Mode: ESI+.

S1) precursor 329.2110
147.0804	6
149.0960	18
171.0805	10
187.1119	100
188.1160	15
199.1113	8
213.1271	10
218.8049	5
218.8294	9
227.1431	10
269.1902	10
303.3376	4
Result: [M+H]+ of C21H28O3; a weak lead is methyl 7-oxodehydroabietate, COC(=O)C1(C)CCCC2(C)c3ccc(C(C)C)cc3C(=O)CC12 or something close to it. (p = 0.51). Retention 11 s.
Candidates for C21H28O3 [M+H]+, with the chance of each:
methyl 7-oxodehydroabietate, COC(=O)C1(C)CCCC2(C)c3ccc(C(C)C)cc3C(=O)CC12 (30%)
COC(=O)C1(C)CCCC2(C)c3cc(O)c(C(C)C)cc3C=CC12 (10%)
C=C(C)c1cc(O)cc2c1CCC1C(C)(C(=O)OC)CCCC21C (8%)
not listed (52%)
Fragment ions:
147.0804 = C10H11O+
149.0960 = C10H13O+
171.0805 = C12H11O+
187.1119 = C13H15O+
199.1113 = C14H15O+
213.1271 = C15H17O+
227.1431 = C16H19O+
269.1902 = C19H25O+ (C2H4O2 lost)

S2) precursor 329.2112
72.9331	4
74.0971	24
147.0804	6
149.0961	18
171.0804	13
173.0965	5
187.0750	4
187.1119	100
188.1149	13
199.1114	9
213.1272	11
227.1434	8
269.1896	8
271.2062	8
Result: [M+H]+ of C21H28O3; a weak lead is methyl 7-oxodehydroabietate, COC(=O)C1(C)CCCC2(C)c3ccc(C(C)C)cc3C(=O)CC12 or something close to it. (p = 0.51). Retention 57 s.
Candidates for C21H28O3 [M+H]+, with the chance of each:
methyl 7-oxodehydroabietate, COC(=O)C1(C)CCCC2(C)c3ccc(C(C)C)cc3C(=O)CC12 (30%)
COC(=O)C1(C)CCCC2(C)c3cc(O)c(C(C)C)cc3C=CC12 (10%)
C=C(C)c1cc(O)cc2c1CCC1C(C)(C(=O)OC)CCCC21C (8%)
not listed (52%)
Fragment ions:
147.0804 = C10H11O+
149.0961 = C10H13O+
171.0804 = C12H11O+
173.0965 = C12H13O+
187.0750 = C12H11O2+
187.1119 = C13H15O+
199.1114 = C14H15O+
213.1272 = C15H17O+
227.1434 = C16H19O+
269.1896 = C19H25O+ (C2H4O2 lost)
271.2062 = C19H27O+ (C2H2O2 lost)

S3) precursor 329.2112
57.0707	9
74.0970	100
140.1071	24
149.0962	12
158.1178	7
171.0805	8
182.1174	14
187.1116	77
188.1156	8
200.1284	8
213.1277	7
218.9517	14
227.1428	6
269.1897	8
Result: Ion formula probably C21H29O3+. This spectrum alone may not be enough to confirm it. Some main peaks are unassigned, so the spectrum may be mixed. Retention 117 s.

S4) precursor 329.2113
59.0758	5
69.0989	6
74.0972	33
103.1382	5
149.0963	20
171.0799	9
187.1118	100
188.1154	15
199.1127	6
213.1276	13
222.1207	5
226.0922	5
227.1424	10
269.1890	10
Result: Ion formula probably C21H29O3+. This ion alone may not settle the call. (p = 0.66). Retention 145 s.
Fragment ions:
149.0963 = C10H13O+
171.0799 = C12H11O+
187.1118 = C13H15O+
199.1127 = C14H15O+
213.1276 = C15H17O+

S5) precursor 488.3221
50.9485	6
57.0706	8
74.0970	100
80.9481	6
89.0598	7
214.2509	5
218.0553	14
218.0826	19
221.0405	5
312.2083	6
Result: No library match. Formula: undetermined. Low-mass fragments fit 89.0598 C4H9O2+, 74.0970 C4H12N+. Retention 249 s.

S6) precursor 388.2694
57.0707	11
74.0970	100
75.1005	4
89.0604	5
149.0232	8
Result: Ion formula probably C20H38NO6+. (p = 0.71). Retention 249 s.
Fragment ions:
57.0707 = C4H9+
74.0970 = C4H12N+
89.0604 = C4H9O2+
149.0232 = C8H5O3+

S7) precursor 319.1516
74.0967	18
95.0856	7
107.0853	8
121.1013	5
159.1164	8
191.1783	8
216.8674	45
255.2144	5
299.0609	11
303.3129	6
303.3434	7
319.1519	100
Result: The ion is C16H24NaO5+. This ion alone may not settle the call. Retention 250 s.

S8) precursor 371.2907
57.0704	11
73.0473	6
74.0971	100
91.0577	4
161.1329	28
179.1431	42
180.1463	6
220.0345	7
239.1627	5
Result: Ion formula probably C20H39N2O4+. This ion alone may not settle the call. (p = 0.82). Retention 259 s.
Fragment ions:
57.0704 = C4H9+
74.0971 = C4H12N+
161.1329 = C12H17+
179.1431 = C12H19O+

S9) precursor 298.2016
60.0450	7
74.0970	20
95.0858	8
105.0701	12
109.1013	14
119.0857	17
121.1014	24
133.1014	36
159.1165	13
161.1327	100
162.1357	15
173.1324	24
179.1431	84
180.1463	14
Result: Likely formula C16H24O4 ([M+NH4]+, ion C16H28NO4+). (p = 0.90). Retention 259 s.
Fragment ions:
95.0858 = C7H11+
105.0701 = C8H9+
109.1013 = C8H13+
119.0857 = C9H11+
159.1165 = C12H15+
161.1327 = C12H17+
173.1324 = C13H17+
179.1431 = C12H19O+

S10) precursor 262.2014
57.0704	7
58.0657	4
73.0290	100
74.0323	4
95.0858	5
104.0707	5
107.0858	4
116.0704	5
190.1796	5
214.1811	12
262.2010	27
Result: Ion formula probably C13H28NO4+. (p = 0.76). Retention 266 s.
Fragment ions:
57.0704 = C4H9+
73.0290 = C3H5O2+
95.0858 = C7H11+
107.0858 = C8H11+
190.1796 = C10H24NO2+ (C3H4O2 lost)
214.1811 = C12H24NO2+ (CH4O2 lost)
262.2010 = precursor

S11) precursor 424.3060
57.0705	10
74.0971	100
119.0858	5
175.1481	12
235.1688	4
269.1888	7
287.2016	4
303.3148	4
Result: Ion formula probably C24H42NO5+. (p = 0.86). Retention 270 s.
Fragment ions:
57.0705 = C4H9+
74.0971 = C4H12N+
119.0858 = C9H11+
175.1481 = C13H19+
235.1688 = C15H23O2+

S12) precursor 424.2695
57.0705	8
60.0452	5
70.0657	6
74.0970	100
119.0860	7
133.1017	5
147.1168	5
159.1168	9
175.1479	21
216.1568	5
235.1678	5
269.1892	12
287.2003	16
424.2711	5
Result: Ion formula probably C23H38NO6+. (p = 0.63). Retention 272 s.
Candidates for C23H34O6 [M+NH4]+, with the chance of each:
Tetrahydrocortisone-21-acetate, CC(=O)OCC(=O)C1(O)CCC2C3CCC4CC(O)CCC4(C)C3C(=O)CC21C (12%)
ajugarin-iv, COC(=O)C1CCCC2C(C)(CCC3=CC(=O)OC3)C(C)CC(OC(C)=O)C12C (4%)
not listed (84%)
Fragment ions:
57.0705 = C4H9+
60.0452 = C2H6NO+
70.0657 = C4H8N+
74.0970 = C4H12N+
119.0860 = C9H11+
147.1168 = C11H15+
159.1168 = C12H15+
175.1479 = C13H19+
287.2003 = C19H27O2+
424.2711 = precursor

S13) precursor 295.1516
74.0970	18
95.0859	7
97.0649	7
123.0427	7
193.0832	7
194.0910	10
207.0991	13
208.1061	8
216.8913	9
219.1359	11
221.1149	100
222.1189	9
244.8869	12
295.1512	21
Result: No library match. Formula: undetermined. Low-mass fragments fit 97.0649 C6H9O+, 95.0859 C7H11+, 74.0970 C4H12N+. Retention 277 s.

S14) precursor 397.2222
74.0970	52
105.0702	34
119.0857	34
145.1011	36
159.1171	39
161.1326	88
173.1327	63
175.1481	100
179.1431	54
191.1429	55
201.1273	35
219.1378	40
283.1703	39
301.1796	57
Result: Likely formula C21H32O7 ([M+H]+, ion C21H33O7+). (p = 0.82). Retention 283 s.
Fragment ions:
105.0702 = C8H9+
119.0857 = C9H11+
145.1011 = C11H13+
159.1171 = C12H15+
161.1326 = C12H17+
173.1327 = C13H17+
175.1481 = C13H19+
179.1431 = C12H19O+
191.1429 = C13H19O+
201.1273 = C14H17O+
219.1378 = C14H19O2+
283.1703 = C19H23O2+
301.1796 = C19H25O3+ (C2H8O4 lost)

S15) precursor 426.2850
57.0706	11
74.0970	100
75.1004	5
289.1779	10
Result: Ion formula probably C23H40NO6+. (p = 0.76). Retention 283 s.
Fragment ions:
57.0706 = C4H9+
74.0970 = C4H12N+

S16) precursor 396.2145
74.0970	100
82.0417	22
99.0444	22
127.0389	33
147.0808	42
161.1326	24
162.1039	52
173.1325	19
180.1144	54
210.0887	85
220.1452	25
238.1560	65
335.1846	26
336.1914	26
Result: Ion formula probably C22H31NNaO4+. This ion alone may not settle the call. (p = 0.85). Retention 285 s.
Fragment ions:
74.0970 = C4H12N+
99.0444 = C5H7O2+
127.0389 = C6H7O3+
147.0808 = C10H11O+
161.1326 = C12H17+
162.1039 = C11H14O+•
173.1325 = C13H17+
180.1144 = C11H16O2+•
210.0887 = C12H13NNaO+
238.1560 = C14H22O3+•

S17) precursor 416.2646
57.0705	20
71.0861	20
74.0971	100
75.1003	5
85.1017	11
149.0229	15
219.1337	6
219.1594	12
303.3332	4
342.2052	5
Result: Ion formula probably C21H38NO7+. This ion alone may not settle the call. (p = 0.64). Retention 291 s.
Fragment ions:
57.0705 = C4H9+
71.0861 = C5H11+
74.0971 = C4H12N+
85.1017 = C6H13+
149.0229 = C8H5O3+
219.1594 = C11H23O4+

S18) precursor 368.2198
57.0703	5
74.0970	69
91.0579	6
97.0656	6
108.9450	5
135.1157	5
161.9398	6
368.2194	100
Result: Ion formula probably C18H35KNO4+. This ion alone may not settle the call. (p = 0.78). Retention 292 s.
Fragment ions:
57.0703 = C4H9+
74.0970 = C4H12N+
97.0656 = C6H9O+
368.2194 = precursor

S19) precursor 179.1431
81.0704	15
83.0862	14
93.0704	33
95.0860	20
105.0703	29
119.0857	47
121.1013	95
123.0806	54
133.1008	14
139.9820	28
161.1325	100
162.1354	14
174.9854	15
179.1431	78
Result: Likely formula C12H18O ([M+H]+, ion C12H19O+). (p = 0.88). Retention 302 s.
Fragment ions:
81.0704 = C6H9+ (C6H10O lost)
83.0862 = C6H11+ (C6H8O lost)
93.0704 = C7H9+ (C5H10O lost)
95.0860 = C7H11+ (C5H8O lost)
105.0703 = C8H9+ (C4H10O lost)
119.0857 = C9H11+ (C3H8O lost)
123.0806 = C8H11O+ (C4H8 lost)
161.1325 = C12H17+ (H2O lost)
179.1431 = precursor

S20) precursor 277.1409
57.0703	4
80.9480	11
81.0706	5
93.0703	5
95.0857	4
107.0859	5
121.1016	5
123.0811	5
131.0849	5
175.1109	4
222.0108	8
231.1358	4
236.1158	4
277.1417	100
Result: Ion formula probably C14H22NaO4+. This ion alone may not settle the call. (p = 0.81). Retention 305 s.
Fragment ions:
57.0703 = C4H9+
81.0706 = C6H9+
93.0703 = C7H9+
95.0857 = C7H11+
107.0859 = C8H11+
123.0811 = C8H11O+
131.0849 = C10H11+
231.1358 = C13H20NaO2+ (CH2O2 lost)
277.1417 = precursor

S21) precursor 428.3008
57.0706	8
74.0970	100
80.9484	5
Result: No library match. Candidate ion formulas, none certain: C23H42NO6+ (45% of fragment height). Low-mass fragments fit 74.0970 C4H12N+. Retention 308 s.

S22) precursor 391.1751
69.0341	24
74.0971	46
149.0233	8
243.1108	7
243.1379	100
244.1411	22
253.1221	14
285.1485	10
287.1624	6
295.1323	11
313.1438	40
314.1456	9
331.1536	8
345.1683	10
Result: Likely formula C21H26O7 ([M+H]+, ion C21H27O7+). (p = 0.87). Retention 309 s.
Candidates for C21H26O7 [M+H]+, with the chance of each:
Salvinorin B, COC(=O)C1CC(O)C(=O)C2C1(C)CCC1C(=O)OC(c3ccoc3)CC12C (46%)
not listed (54%)
Fragment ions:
69.0341 = C4H5O+
149.0233 = C8H5O3+
243.1379 = C16H19O2+
253.1221 = C17H17O2+
285.1485 = C18H21O3+
313.1438 = C19H21O4+ (C2H6O3 lost)

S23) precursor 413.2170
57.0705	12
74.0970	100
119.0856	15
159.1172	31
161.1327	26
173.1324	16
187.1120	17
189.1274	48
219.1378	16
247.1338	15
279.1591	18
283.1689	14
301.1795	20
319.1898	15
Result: Ion formula probably C21H33O8+. (p = 0.65). Retention 310 s.
Fragment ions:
57.0705 = C4H9+
119.0856 = C9H11+
159.1172 = C12H15+
161.1327 = C12H17+
173.1324 = C13H17+
187.1120 = C13H15O+
189.1274 = C13H17O+
219.1378 = C14H19O2+
247.1338 = C15H19O3+
279.1591 = C16H23O4+
283.1689 = C19H23O2+
301.1795 = C19H25O3+

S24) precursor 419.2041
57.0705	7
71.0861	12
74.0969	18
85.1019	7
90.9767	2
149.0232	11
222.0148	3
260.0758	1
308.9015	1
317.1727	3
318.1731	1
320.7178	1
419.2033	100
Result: Ion formula probably C21H32NaO7+. This ion alone may not settle the call. (p = 0.86). Retention 310 s.
Fragment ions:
57.0705 = C4H9+
71.0861 = C5H11+
85.1019 = C6H13+
149.0232 = C8H5O3+
222.0148 = C8H7NaO6+•
317.1727 = C17H26NaO4+
419.2033 = precursor

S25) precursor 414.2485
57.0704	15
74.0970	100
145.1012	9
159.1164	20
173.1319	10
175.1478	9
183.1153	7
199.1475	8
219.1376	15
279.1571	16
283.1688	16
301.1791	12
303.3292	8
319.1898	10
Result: Ion formula probably C21H36NO7+. (p = 0.60). Retention 312 s.
Fragment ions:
57.0704 = C4H9+
74.0970 = C4H12N+
145.1012 = C11H13+
159.1164 = C12H15+
173.1319 = C13H17+
175.1478 = C13H19+
219.1376 = C14H19O2+

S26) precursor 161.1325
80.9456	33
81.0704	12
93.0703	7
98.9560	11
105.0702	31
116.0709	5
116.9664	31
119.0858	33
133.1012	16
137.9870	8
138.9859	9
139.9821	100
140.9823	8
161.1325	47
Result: The ion is C12H17+. Some main peaks are unassigned, so the spectrum may be mixed. Retention 315 s.

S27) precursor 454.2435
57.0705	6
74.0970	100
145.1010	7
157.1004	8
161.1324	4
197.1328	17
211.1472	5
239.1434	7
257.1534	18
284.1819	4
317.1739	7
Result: Ion formula probably C23H36NO8+. (p = 0.73). Retention 316 s.
Fragment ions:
57.0705 = C4H9+
145.1010 = C11H13+
161.1324 = C12H17+
197.1328 = C15H17+
239.1434 = C17H19O+
257.1534 = C17H21O2+

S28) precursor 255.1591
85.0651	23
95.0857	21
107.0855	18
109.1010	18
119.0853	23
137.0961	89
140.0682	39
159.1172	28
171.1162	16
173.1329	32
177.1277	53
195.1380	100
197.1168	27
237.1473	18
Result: Likely formula C14H22O4 ([M+H]+, ion C14H23O4+). (p = 0.84). Retention 317 s.
Fragment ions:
85.0651 = C5H9O+
95.0857 = C7H11+
107.0855 = C8H11+
109.1010 = C8H13+
119.0853 = C9H11+
137.0961 = C9H13O+
159.1172 = C12H15+ (C2H8O4 lost)
171.1162 = C13H15+ (CH8O4 lost)
173.1329 = C13H17+ (CH6O4 lost)
177.1277 = C12H17O+ (C2H6O3 lost)
195.1380 = C12H19O2+ (C2H4O2 lost)
197.1168 = C11H17O3+ (C3H6O lost)

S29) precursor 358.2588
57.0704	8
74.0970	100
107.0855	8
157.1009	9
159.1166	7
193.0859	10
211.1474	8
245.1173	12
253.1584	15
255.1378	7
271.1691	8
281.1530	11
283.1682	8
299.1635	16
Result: Ion formula probably C19H36NO5+. (p = 0.60). Retention 319 s.
Fragment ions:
57.0704 = C4H9+
74.0970 = C4H12N+
107.0855 = C8H11+
157.1009 = C12H13+
159.1166 = C12H15+
193.0859 = C11H13O3+

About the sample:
Source given for the study: environmental samples
Instrument: Q Exactive HF
Preparation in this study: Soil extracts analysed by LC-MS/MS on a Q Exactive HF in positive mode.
Material: forest soil
Setting: forest
Method: positive mode LC-MS/MS, Q Exactive HF
Dataset: Tuebingen Forest Soil Meta-Metabolome
Repository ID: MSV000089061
